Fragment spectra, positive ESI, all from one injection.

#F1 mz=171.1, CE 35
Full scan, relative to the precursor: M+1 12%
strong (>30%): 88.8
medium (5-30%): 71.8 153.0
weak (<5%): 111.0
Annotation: Tentative composition C9H19N2O+. This spectrum alone may not be enough to confirm it. RT = 1628 s

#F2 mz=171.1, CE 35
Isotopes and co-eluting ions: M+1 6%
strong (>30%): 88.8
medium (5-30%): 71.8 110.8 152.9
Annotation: Tentative composition C9H19N2O+. This spectrum alone may not be enough to confirm it. RT = 1630 s

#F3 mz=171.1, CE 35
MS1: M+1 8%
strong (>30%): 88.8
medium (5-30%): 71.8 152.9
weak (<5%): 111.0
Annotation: Tentative composition C9H19N2O+. This spectrum alone may not be enough to confirm it. RT = 1632 s

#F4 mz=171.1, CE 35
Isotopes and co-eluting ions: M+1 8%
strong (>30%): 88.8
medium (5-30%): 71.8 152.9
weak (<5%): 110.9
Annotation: Tentative composition C9H19N2O+. This spectrum alone may not be enough to confirm it. RT = 1634 s

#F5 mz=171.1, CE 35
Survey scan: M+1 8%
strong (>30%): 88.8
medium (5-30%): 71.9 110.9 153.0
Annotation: Tentative composition C9H19N2O+. This spectrum alone may not be enough to confirm it. RT = 1635 s

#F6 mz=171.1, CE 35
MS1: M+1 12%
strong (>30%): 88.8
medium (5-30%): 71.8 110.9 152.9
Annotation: Tentative composition C9H19N2O+. This spectrum alone may not be enough to confirm it. RT = 1637 s

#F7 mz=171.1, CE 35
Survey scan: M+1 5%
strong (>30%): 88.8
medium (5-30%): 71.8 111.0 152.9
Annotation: Tentative composition C9H19N2O+. This spectrum alone may not be enough to confirm it. RT = 1639 s

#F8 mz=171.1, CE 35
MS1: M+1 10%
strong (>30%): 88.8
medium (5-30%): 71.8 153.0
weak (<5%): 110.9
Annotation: Tentative composition C9H19N2O+. This spectrum alone may not be enough to confirm it. RT = 1641 s

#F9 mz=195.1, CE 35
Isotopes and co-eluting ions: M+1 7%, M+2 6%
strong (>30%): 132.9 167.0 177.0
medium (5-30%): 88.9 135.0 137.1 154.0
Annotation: Tentative composition C8H11N4O2+. This spectrum alone may not be enough to confirm it. RT = 1641 s

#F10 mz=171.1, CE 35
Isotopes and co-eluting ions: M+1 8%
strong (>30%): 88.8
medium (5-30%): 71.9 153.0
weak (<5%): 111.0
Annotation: Tentative composition C9H19N2O+. This spectrum alone may not be enough to confirm it. RT = 1643 s

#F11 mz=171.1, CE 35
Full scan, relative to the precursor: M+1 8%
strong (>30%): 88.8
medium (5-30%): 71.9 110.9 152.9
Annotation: Tentative composition C9H19N2O+. This spectrum alone may not be enough to confirm it. RT = 1645 s

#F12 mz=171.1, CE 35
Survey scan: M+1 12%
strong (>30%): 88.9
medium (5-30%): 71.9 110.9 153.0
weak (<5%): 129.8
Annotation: Tentative composition C9H19N2O+. This spectrum alone may not be enough to confirm it. RT = 1647 s

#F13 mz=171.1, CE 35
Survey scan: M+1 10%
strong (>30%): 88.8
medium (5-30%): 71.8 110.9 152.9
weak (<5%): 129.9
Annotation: Tentative composition C9H19N2O+. This spectrum alone may not be enough to confirm it. RT = 1649 s

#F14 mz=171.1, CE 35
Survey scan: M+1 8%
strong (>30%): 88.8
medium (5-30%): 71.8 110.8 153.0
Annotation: Tentative composition C9H19N2O+. This spectrum alone may not be enough to confirm it. RT = 1651 s

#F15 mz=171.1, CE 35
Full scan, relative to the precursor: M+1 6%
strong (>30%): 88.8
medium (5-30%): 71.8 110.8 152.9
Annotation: Tentative composition C9H19N2O+. This spectrum alone may not be enough to confirm it. RT = 1652 s

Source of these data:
Source given for the study: Solanum lycopersicum
MS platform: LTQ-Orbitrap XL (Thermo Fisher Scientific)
This injection: isolate: KTP001; tissue: fruit; dev stage: stage 1 fruit; organism: Solanum lycopersicum
Project: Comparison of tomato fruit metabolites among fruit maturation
